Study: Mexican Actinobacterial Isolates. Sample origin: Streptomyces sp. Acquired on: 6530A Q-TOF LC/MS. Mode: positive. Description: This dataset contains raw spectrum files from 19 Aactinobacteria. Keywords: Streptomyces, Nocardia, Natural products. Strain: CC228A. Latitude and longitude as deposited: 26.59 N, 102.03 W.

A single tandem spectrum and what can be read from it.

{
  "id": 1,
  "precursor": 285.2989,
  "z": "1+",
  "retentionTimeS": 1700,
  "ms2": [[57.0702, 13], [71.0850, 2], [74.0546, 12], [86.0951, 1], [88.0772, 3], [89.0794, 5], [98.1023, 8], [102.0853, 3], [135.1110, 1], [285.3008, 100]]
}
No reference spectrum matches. No formula scored well. Low-mass fragments fit 86.0951 C5H12N+, 71.0850 C5H11+, 57.0702 C4H9+.
